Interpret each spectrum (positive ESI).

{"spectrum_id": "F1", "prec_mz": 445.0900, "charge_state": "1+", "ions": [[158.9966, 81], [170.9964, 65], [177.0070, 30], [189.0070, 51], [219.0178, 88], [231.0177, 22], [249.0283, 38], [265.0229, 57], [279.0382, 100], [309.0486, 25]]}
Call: Candidate ion formulas, none certain: C17H21N2O10S+ (97% of fragment height). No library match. Eluted at 19 s.

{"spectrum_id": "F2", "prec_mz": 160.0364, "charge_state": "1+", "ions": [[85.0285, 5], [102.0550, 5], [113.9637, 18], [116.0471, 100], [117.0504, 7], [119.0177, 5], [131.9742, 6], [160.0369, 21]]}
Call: Likely formula C7H7NO2 ([M+Na]+, ion C7H7NNaO2+). A better scan would help confirm this. (p = 0.85). Eluted at 20 s.
Peaks:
  85.0285 = C4H5O2+
  116.0471 = C6H7NNa+
  160.0369 = C7H7NNaO2+ (precursor)
Chance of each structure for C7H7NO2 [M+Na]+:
  0.15 2-Pyridylacetic acid, O=C(O)Cc1ccccn1
  0.03 6-methylpyridine-2-carboxylic acid, Cc1cccc(C(=O)O)n1
  0.82 something else

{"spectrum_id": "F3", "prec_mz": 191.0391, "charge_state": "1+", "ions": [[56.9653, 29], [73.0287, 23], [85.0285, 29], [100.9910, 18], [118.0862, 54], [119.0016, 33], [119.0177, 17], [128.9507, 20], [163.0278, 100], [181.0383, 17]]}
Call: Low-mass fragments fit 85.0285 C4H5O2+, 73.0287 C3H5O2+. Formula: undetermined. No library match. Eluted at 20 s.

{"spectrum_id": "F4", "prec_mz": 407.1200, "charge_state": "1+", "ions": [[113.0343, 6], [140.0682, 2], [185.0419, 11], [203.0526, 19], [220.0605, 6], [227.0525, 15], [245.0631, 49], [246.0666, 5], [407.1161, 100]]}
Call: Low-mass fragments fit 113.0343 C4H5N2O2+. Candidate ion formulas, none certain: C17H19N4O8+ (92% of fragment height). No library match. Eluted at 21 s.

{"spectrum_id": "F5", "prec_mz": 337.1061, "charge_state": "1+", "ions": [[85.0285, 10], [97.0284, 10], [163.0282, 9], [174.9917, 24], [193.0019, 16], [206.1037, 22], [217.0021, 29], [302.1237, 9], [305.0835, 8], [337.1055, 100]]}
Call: Best ion formula, uncertain: C18H18NaO5+. A better scan would help confirm this. Eluted at 21 s.

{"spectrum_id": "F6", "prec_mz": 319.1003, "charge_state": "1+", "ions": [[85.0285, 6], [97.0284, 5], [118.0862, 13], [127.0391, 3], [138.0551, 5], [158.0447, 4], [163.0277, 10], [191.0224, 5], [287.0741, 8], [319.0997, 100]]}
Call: Best ion formula, uncertain: C11H20NaO9+. A better scan would help confirm this. Eluted at 21 s.

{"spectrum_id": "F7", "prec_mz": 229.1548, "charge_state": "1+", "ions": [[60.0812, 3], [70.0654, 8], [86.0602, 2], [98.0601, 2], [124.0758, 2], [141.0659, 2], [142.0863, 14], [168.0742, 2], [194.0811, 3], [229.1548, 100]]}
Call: [M]+ of C11H21N2O3, probably Tmap, CC(C(=O)N1CCCC1C(=O)[O-])[N+](C)(C)C. (p = 0.77). Eluted at 21 s.
Peaks:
  60.0812 = C3H10N+ protonated trimethylamine
  70.0654 = C4H8N+ pyrrolinium (proline/pyrrolidine immonium)
  86.0602 = C4H8NO+
  98.0601 = C5H8NO+
  124.0758 = C7H10NO+
  141.0659 = C6H9N2O2+
  142.0863 = C7H12NO2+
  229.1548 = C11H21N2O3+ (precursor)
Chance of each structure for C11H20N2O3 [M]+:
  0.77 Tmap, CC(C(=O)N1CCCC1C(=O)[O-])[N+](C)(C)C
  0.23 something else

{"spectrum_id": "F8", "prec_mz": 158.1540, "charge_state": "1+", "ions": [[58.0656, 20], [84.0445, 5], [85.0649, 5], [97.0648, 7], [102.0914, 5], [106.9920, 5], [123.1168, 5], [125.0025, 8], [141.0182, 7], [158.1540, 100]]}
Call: Likely formula C9H19NO ([M+H]+, ion C9H20NO+). Eluted at 22 s.

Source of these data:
Sample origin: Homo sapiens
MS platform: Q Exactive
Study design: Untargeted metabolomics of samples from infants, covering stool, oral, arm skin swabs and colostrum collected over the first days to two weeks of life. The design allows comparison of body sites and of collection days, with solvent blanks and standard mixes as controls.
Run details: time: day 7; extract: ethanol-water (9:1); method: C18 reverse phase, positive ESI, Q Exactive; material: arm skin swab
